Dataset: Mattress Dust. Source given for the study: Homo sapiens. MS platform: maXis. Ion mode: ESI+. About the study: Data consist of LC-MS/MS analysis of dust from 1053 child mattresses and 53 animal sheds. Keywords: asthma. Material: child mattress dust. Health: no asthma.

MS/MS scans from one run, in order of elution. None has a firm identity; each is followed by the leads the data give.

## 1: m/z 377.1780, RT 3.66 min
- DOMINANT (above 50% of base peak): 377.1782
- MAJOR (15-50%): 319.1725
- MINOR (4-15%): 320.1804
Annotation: Tentative composition C15H30NaO9+.

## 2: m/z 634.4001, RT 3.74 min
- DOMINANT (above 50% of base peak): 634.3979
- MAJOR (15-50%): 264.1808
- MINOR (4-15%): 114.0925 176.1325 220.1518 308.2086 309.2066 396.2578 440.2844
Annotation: Tentative composition C28H60NO14+.
Annotated peaks: 114.0925 C6H12NO+; 220.1518 C10H22NO4+; 264.1808 C12H26NO5+; 308.2086 C14H30NO6+; 309.2066 C18H29O4+; 396.2578 C18H38NO8+; 440.2844 C20H42NO9+; 634.3979 C28H60NO14+ (precursor)
Possible structures for C28H59NO14 [M+H]+ (probability): 0.06 NCCOCCOCCOCCOCCOCCOCCOCCOCCOCCOCCOCCOCCOCCO; 0.06 OCCOCCOCCOCCOCCOCCOCCNCCOCCOCCOCCOCCOCCOCCO; 0.05 OCCOCCOCCOCCOCCOCCNCCOCCOCCOCCOCCOCCOCCOCCO; 0.83 not listed

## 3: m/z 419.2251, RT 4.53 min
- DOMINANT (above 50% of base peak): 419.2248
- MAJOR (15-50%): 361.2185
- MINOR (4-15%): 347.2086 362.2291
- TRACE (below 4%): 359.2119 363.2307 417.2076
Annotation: [M+Na]+ of C18H36O9; best candidate, uncertain: CCCCOCCOCCOCCOCCOCCOCCOCC(=O)O.
Annotated peaks: 347.2086 C17H31O7+ (CH5NaO2 lost); 419.2248 C18H36NaO9+ (precursor)
Possible structures for C18H36O9 [M+Na]+ (probability): 0.69 CCCCOCCOCCOCCOCCOCCOCCOCC(=O)O; 0.31 not listed

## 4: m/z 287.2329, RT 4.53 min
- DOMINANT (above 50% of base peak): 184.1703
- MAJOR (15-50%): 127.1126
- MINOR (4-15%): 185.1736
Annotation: [M+H]+ of C15H30N2O3, probably carboxymethyl-dimethyl-[3-(octanoylamino)propyl]azanium, CCCCCCCC(=O)NCCC[N+](C)(C)CC(=O)[O-].
Annotated peaks: 127.1126 C8H15O+ (piece *C(=O)CCCCCCC); 184.1703 C11H22NO+ (piece *CCCNC(=O)CCCCCCC)
Possible structures for C15H30N2O3 [M+H]+ (probability): 0.82 carboxymethyl-dimethyl-[3-(octanoylamino)propyl]azanium, CCCCCCCC(=O)NCCC[N+](C)(C)CC(=O)[O-]; 0.18 not listed

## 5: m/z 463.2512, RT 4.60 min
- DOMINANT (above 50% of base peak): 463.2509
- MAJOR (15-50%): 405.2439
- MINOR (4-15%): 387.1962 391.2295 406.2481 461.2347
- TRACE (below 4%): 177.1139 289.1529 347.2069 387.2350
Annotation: Ion C20H40NaO10+, likely [M+Na]+ of C20H40O10; structure open.
Annotated peaks: 177.1139 C8H17O4+; 387.1962 C17H32NaO8+ (C3H8O2 lost); 463.2509 C20H40NaO10+ (precursor)
Possible structures for C20H40O10 [M+Na]+ (probability): 0.52 CCCCOCCOCCOCCOCCOCCOCCOCCOCC(=O)O; 0.48 not listed

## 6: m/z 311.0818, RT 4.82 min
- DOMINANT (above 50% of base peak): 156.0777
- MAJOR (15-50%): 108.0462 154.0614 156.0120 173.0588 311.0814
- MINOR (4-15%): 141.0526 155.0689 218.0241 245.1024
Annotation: [M+H]+ of C12H14N4O4S, probably Sulfadimethoxine, COc1cc(NS(=O)(=O)c2ccc(N)cc2)nc(OC)n1. Class: Benzene and substituted derivatives.
Annotated peaks: 154.0614 C6H8N3O2+ (piece *Nc1cc(OC)nc(OC)n1); 156.0120 C6H6NO2S+ (piece *S(=O)(=O)c1ccc(N)cc1); 156.0777 C6H10N3O2+ (piece *Nc1cc(OC)nc(OC)n1); 218.0241 C6H8N3O4S+ (piece *S(=O)(=O)Nc1cc(OC)nc(OC)n1); 245.1024 C12H13N4O2+ (H2O2S lost); 311.0814 C12H15N4O4S+ (precursor)
Possible structures for C12H14N4O4S [M+H]+ (probability): 0.79 Sulfadimethoxine, COc1cc(NS(=O)(=O)c2ccc(N)cc2)nc(OC)n1; 0.09 sulphamoprine, COc1cc(OC)nc(NS(=O)(=O)c2ccc(N)cc2)n1; 0.05 Sulfadoxine, COc1ncnc(NS(=O)(=O)c2ccc(N)cc2)c1OC; 0.07 not listed

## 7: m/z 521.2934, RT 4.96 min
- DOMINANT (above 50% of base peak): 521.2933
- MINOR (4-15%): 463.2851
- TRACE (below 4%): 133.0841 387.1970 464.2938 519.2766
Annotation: Tentative formulas, best first: C25H45O11+, score 0.16.

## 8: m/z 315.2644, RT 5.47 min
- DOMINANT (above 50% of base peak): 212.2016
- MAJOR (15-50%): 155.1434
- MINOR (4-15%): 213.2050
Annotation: [M+H]+ of C17H34N2O3; best candidate, uncertain: 2-[3-(decanoylamino)propyl-dimethylazaniumyl]acetate, CCCCCCCCCC(=O)NCCC[N+](C)(C)CC(=O)[O-].
Annotated peaks: 155.1434 C10H19O+; 212.2016 C13H26NO+
Possible structures for C17H34N2O3 [M+H]+ (probability): 0.54 2-[3-(decanoylamino)propyl-dimethylazaniumyl]acetate, CCCCCCCCCC(=O)NCCC[N+](C)(C)CC(=O)[O-]; 0.46 not listed

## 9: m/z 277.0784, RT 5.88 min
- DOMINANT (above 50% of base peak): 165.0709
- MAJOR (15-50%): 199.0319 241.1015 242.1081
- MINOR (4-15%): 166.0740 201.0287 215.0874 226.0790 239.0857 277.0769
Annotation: Tentatively (2-Chlorophenyl)diphenylmethanol, OC(c1ccccc1)(c1ccccc1)c1ccccc1Cl or a related isomer (C19H15ClO, [M+H-H2O]+). Class: Triphenyl compounds.
Annotated peaks: 165.0709 C13H9+; 199.0319 C13H8Cl+ (C6H6 lost); 215.0874 C17H11+ (C2H3Cl lost); 241.1015 C19H13+ (HCl lost); 277.0769 C19H14Cl+ (precursor)
Possible structures for C19H15ClO [M+H-H2O]+ (probability): 0.44 (2-Chlorophenyl)diphenylmethanol, OC(c1ccccc1)(c1ccccc1)c1ccccc1Cl; 0.56 not listed

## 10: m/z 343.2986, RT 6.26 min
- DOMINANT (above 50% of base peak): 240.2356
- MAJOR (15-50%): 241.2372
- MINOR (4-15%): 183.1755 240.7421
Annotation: The ion is C19H39N2O3+. Some main peaks are unassigned, so the spectrum may be mixed.

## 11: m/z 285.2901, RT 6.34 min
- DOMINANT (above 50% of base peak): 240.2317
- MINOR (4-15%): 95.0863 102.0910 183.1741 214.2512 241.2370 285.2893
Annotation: Likely N-[3-(Dimethylamino)propyl]dodecanamide, CCCCCCCCCCCC(=O)NCCCN(C)C or a close isomer (C17H36N2O, [M+H]+).
Annotated peaks: 95.0863 C7H11+; 102.0910 C5H12NO+; 183.1741 C12H23O+; 214.2512 C14H32N+ (C3H5NO lost); 240.2317 C15H30NO+ (C2H7N lost); 285.2893 C17H37N2O+ (precursor)
Possible structures for C17H36N2O [M+H]+ (probability): 0.90 N-[3-(Dimethylamino)propyl]dodecanamide, CCCCCCCCCCCC(=O)NCCCN(C)C; 0.10 not listed

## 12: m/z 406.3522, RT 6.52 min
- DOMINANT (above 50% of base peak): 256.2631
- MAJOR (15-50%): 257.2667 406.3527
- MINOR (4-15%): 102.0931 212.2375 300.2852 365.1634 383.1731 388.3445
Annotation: Likely CCCCCCCCCCCCN(CCO)CCOCCOCCOCCO or a close isomer (C22H47NO5, [M+H]+).
Annotated peaks: 102.0931 C5H12NO+; 212.2375 C14H30N+; 256.2631 C16H34NO+; 388.3445 C22H46NO4+ (H2O lost); 406.3527 C22H48NO5+ (precursor)
Possible structures for C22H47NO5 [M+H]+ (probability): 0.70 CCCCCCCCCCCCN(CCO)CCOCCOCCOCCO; 0.30 not listed

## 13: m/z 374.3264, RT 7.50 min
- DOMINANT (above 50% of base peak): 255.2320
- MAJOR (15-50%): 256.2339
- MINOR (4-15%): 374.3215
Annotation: Tentatively bis(2-hydroxyethyl)-methyl-(2-tetradecanoyloxyethyl)azanium, CCCCCCCCCCCCCC(=O)OCC[N+](C)(CCO)CCO or a related isomer (C21H44NO4, [M]+).
Annotated peaks: 255.2320 C16H31O2+
Possible structures for C21H44NO4 [M]+ (probability): 0.60 bis(2-hydroxyethyl)-methyl-(2-tetradecanoyloxyethyl)azanium, CCCCCCCCCCCCCC(=O)OCC[N+](C)(CCO)CCO; 0.40 not listed

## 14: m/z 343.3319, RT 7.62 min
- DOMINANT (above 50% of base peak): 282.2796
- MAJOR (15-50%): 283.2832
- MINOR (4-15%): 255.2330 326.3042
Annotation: Ion C20H43N2O2+, likely [M+H]+ of C20H42N2O2; structure open.
Annotated peaks: 255.2330 C16H31O2+ (C4H12N2 lost); 282.2796 C18H36NO+ (C2H7NO lost); 326.3042 C20H40NO2+ (NH3 lost)
Possible structures for C20H42N2O2 [M+H]+ (probability): 0.30 N-[2-(2-hydroxyethylamino)ethyl]hexadecanamide, CCCCCCCCCCCCCCCC(=O)NCCNCCO; 0.09 CCCCCCCCCCCCCCCC(=O)N(CCN)CCO (in silico); 0.61 not listed

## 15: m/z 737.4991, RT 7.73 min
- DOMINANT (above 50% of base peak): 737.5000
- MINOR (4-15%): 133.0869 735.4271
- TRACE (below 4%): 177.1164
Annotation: Tentative composition C38H71O13+. What was isolated is the M+2 isotope of that ion.

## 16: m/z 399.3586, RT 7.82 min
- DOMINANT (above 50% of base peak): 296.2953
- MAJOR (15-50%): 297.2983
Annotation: Likely pendecamaine, CCCCCCCCCCCCCCCC(=O)NCCC[N+](C)(C)CC(=O)[O-] or a close isomer (C23H46N2O3, [M+H]+).
Annotated peaks: 296.2953 C19H38NO+
Possible structures for C23H46N2O3 [M+H]+ (probability): 0.80 pendecamaine, CCCCCCCCCCCCCCCC(=O)NCCC[N+](C)(C)CC(=O)[O-]; 0.20 not listed

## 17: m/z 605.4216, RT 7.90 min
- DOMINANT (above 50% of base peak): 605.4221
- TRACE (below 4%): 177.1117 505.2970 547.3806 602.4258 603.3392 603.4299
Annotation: Tentative composition C30H62NaO10+.

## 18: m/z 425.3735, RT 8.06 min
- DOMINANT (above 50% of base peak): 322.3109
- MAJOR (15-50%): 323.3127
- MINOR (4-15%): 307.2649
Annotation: Tentatively CCCCCCCCC=CCCCCCCCC(=O)NCCC[N+](C)(C)CC(=O)[O-] or a related isomer (C25H48N2O3, [M+H]+).
Annotated peaks: 307.2649 C20H35O2+; 322.3109 C21H40NO+
Possible structures for C25H48N2O3 [M+H]+ (probability): 0.69 CCCCCCCCC=CCCCCCCCC(=O)NCCC[N+](C)(C)CC(=O)[O-]; 0.31 not listed

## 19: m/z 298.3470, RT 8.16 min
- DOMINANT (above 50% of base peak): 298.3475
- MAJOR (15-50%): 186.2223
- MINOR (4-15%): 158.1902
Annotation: The ion is C20H44N+. Class: Organonitrogen compounds.
Annotated peaks: 158.1902 C10H24N+; 186.2223 C12H28N+; 298.3475 C20H44N+ (precursor)

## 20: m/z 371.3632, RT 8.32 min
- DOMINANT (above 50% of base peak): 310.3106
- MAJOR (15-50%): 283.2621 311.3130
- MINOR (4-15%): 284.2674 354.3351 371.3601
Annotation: Ion C22H47N2O2+, likely [M+H]+ of C22H46N2O2; structure open.
Annotated peaks: 283.2621 C18H35O2+ (C4H12N2 lost); 310.3106 C20H40NO+ (C2H7NO lost); 354.3351 C22H44NO2+ (NH3 lost); 371.3601 C22H47N2O2+ (precursor)
Possible structures for C22H46N2O2 [M+H]+ (probability): 0.30 N-[2-(2-hydroxyethylamino)ethyl]octadecanamide, CCCCCCCCCCCCCCCCCC(=O)NCCNCCO; 0.03 N-(2-aminoethyl)-N-(2-hydroxyethyl)octadecanamide, CCCCCCCCCCCCCCCCCC(=O)N(CCN)CCO; 0.67 not listed

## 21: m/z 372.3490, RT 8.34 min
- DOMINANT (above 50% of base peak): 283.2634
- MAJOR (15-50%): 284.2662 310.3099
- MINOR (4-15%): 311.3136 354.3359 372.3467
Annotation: Ion C22H46NO3+, likely [M+H]+ of C22H45NO3; structure open.
Annotated peaks: 283.2634 C18H35O2+ (C4H11NO lost); 310.3099 C20H40NO+ (C2H6O2 lost); 354.3359 C22H44NO2+ (H2O lost); 372.3467 C22H46NO3+ (precursor)
Possible structures for C22H46NO3 [M]+ (probability): 0.11 2-hexadecanoyloxyethyl-(2-hydroxyethyl)-dimethylazanium, CCCCCCCCCCCCCCCC(=O)OCC[N+](C)(C)CCO; 0.89 not listed

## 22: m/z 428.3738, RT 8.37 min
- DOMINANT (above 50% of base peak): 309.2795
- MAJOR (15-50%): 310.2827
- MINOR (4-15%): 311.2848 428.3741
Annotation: Tentatively CCCCCCCCC=CCCCCCCCC(=O)OCC[N+](C)(CCO)CCO or a related isomer (C25H50NO4, [M]+).
Annotated peaks: 309.2795 C20H37O2+; 428.3741 C25H50NO4+ (precursor)
Possible structures for C25H50NO4 [M]+ (probability): 0.59 CCCCCCCCC=CCCCCCCCC(=O)OCC[N+](C)(CCO)CCO; 0.41 not listed

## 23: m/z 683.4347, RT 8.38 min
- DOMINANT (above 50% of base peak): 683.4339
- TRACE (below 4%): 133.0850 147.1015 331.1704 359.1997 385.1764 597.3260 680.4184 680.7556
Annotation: Tentative composition C37H63O11+. This scan alone may not settle the call.
Annotated peaks: 147.1015 C7H15O3+; 331.1704 C23H23O2+; 359.1997 C25H27O2+; 597.3260 C31H49O11+ (C6H14 lost); 683.4339 C37H63O11+ (precursor)

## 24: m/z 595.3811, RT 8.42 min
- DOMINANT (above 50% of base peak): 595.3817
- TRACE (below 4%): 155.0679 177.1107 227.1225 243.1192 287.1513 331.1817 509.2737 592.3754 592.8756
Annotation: Tentative composition C31H56NaO9+.
Annotated peaks: 155.0679 C6H12NaO3+; 287.1513 C14H23O6+; 509.2737 C25H42NaO9+ (C6H14 lost); 595.3817 C31H56NaO9+ (precursor)

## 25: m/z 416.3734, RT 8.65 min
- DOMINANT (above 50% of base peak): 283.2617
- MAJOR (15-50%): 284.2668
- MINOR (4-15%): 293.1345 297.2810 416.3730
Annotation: Tentative composition C24H50NO4+.
Annotated peaks: 283.2617 C18H35O2+; 297.2810 C19H37O2+; 416.3730 C24H50NO4+ (precursor)

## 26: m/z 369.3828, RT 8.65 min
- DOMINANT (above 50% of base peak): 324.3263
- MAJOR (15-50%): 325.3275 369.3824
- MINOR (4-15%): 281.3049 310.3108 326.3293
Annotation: Likely Stearamidopropyl dimethylamine, CCCCCCCCCCCCCCCCCC(=O)NCCCN(C)C or a close isomer (C23H48N2O, [M+H]+).
Annotated peaks: 310.3108 C20H40NO+ (C3H9N lost); 324.3263 C21H42NO+ (C2H7N lost); 369.3824 C23H49N2O+ (precursor)
Possible structures for C23H48N2O [M+H]+ (probability): 0.80 Stearamidopropyl dimethylamine, CCCCCCCCCCCCCCCCCC(=O)NCCCN(C)C; 0.20 not listed

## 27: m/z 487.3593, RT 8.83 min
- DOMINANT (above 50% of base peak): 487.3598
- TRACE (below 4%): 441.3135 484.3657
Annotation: Ion C25H52NaO7+, likely [M+Na]+ of C25H52O7; structure open. This ion alone may not settle the call.
Annotated peaks: 441.3135 C23H46NaO6+ (C2H6O lost); 487.3598 C25H52NaO7+ (precursor)

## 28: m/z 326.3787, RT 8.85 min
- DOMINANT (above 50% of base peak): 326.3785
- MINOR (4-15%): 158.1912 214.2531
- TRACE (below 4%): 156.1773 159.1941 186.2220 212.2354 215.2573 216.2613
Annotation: Ion C22H48N+, likely [M]+ of C22H48N; structure open. Class: Organonitrogen compounds.
Annotated peaks: 158.1912 C10H24N+; 186.2220 C12H28N+; 212.2354 C14H30N+; 214.2531 C14H32N+; 326.3785 C22H48N+ (precursor)
Possible structures for C22H48N [M]+ (probability): 0.34 dodecyl-dimethyl-octylazanium, CCCCCCCCCCCC[N+](C)(C)CCCCCCCC; 0.66 not listed

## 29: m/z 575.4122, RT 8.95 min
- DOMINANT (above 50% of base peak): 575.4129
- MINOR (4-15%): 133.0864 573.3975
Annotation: The ion is C29H60NaO9+. This ion alone may not settle the call.

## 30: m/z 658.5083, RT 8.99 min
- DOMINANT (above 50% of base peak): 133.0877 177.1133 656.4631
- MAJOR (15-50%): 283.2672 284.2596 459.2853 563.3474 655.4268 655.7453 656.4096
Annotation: Tentative composition C33H72NO11+.
